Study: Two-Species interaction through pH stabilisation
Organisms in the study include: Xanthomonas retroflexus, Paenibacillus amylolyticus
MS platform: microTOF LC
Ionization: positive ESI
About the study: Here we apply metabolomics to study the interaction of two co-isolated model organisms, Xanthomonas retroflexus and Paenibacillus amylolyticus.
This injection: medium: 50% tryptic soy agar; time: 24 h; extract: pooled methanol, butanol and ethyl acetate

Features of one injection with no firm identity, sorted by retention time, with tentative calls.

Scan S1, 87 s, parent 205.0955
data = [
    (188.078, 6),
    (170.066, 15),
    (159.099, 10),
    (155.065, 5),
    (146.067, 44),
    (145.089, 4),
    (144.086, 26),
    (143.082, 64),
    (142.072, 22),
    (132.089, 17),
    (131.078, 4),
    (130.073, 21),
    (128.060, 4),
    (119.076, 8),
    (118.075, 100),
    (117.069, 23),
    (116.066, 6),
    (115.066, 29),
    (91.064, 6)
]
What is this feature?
The ion is C11H13N2O2+.

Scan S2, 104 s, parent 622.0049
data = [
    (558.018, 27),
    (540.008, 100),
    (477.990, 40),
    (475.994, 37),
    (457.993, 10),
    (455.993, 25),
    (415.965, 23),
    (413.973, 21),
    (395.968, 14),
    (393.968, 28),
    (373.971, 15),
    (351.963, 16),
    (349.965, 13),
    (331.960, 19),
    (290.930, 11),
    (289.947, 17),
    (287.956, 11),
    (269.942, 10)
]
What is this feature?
Likely inorganic or metal-containing ion. A better scan would help confirm this. (p = 0.78)

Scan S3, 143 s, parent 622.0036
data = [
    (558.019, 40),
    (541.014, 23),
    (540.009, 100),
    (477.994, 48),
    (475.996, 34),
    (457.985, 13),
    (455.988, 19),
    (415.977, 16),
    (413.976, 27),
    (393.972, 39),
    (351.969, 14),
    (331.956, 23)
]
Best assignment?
Likely inorganic or metal-containing ion. A better scan would help confirm this. (p = 0.78)

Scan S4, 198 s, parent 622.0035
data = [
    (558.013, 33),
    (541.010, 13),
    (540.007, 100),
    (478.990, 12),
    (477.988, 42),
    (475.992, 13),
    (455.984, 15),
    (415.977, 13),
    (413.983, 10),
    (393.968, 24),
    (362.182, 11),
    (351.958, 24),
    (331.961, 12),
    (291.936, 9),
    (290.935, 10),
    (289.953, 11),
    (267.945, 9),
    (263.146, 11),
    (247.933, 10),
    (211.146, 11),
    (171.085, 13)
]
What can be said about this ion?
Likely inorganic or metal-containing ion. A better scan would help confirm this. (p = 0.76)

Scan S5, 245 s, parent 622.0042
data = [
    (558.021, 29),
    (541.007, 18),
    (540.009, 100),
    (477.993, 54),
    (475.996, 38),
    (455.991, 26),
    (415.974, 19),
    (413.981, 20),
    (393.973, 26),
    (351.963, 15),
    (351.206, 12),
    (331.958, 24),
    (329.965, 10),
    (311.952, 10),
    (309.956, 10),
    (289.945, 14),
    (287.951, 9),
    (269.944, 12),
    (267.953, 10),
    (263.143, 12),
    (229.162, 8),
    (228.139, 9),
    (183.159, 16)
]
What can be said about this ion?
Likely inorganic or metal-containing ion. A better scan would help confirm this. (p = 0.76)

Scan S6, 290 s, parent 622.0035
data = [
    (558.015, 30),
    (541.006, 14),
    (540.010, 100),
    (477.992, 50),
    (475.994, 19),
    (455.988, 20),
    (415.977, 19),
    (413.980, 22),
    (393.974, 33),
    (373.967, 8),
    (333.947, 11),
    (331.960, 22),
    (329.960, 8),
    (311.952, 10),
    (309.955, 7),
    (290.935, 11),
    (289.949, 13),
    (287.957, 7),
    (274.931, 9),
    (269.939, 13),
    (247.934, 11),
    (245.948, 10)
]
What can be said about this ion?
Likely inorganic or metal-containing ion. A better scan would help confirm this. (p = 0.76)

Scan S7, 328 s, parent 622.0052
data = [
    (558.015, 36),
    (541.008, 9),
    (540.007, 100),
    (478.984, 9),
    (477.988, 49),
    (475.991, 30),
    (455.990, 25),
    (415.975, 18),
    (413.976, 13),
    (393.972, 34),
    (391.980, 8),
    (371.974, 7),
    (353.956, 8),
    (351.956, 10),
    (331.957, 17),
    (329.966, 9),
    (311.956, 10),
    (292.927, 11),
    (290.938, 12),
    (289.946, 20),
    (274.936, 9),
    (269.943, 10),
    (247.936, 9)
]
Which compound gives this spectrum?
Likely inorganic or metal-containing ion. A better scan would help confirm this. (p = 0.78)

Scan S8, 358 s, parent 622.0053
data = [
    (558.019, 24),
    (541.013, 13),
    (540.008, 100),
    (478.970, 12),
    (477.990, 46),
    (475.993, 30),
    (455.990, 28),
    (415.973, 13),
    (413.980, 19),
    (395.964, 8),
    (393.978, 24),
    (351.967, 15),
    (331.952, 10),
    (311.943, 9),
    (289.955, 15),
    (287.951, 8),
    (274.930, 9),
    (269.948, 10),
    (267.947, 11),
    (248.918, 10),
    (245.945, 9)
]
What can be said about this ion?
Likely inorganic or metal-containing ion. A better scan would help confirm this. (p = 0.78)

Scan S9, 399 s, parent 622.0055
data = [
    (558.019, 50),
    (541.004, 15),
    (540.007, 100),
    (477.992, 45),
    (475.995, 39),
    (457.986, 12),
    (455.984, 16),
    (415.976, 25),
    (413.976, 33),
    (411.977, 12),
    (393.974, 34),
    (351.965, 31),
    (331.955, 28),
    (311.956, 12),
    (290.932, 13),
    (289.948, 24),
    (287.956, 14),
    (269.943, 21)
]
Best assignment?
Likely inorganic or metal-containing ion. A better scan would help confirm this. (p = 0.78)

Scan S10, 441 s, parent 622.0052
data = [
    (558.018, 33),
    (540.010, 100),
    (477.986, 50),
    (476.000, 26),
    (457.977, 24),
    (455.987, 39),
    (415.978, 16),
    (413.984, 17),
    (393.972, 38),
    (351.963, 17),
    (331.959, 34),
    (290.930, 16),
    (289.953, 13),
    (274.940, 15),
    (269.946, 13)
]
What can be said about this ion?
Likely inorganic or metal-containing ion. A better scan would help confirm this. (p = 0.78)

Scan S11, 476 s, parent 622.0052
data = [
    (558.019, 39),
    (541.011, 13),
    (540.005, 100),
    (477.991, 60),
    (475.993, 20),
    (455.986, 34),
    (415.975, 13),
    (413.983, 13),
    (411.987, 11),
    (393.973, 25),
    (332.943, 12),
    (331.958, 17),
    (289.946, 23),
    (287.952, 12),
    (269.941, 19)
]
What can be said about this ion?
Likely inorganic or metal-containing ion. A better scan would help confirm this. (p = 0.78)

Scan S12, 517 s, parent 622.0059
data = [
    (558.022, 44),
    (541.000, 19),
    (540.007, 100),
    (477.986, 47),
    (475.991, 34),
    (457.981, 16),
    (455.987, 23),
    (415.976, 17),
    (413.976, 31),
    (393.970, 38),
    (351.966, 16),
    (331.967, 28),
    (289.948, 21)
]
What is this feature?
Likely inorganic or metal-containing ion. A better scan would help confirm this. (p = 0.77)

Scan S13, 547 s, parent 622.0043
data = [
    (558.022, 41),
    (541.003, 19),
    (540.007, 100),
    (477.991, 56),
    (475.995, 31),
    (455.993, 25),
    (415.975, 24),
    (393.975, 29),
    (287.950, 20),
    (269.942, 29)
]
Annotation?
Likely inorganic or metal-containing ion. A better scan would help confirm this. (p = 0.78)

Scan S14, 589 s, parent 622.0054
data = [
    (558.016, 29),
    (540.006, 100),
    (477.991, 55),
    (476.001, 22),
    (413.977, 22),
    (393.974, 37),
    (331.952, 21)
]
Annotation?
Likely inorganic or metal-containing ion. A better scan would help confirm this. (p = 0.78)

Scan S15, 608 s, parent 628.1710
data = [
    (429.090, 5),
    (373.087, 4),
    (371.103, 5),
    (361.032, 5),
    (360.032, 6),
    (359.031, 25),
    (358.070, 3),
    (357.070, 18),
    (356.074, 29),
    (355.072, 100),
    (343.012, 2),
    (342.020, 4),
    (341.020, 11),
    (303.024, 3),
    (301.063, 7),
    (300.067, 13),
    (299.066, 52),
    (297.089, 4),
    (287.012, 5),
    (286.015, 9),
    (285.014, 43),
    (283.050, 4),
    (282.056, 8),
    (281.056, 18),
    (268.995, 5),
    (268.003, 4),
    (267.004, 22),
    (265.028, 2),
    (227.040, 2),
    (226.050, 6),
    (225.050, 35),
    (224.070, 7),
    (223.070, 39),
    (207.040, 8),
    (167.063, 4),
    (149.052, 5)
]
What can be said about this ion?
Likely siloxane background ion. A better scan would help confirm this. (p = 0.93)

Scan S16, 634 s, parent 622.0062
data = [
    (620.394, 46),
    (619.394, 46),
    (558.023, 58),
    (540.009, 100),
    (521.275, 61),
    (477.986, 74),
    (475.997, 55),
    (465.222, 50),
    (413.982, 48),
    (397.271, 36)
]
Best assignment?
Likely inorganic or metal-containing ion. A better scan would help confirm this. (p = 0.77)
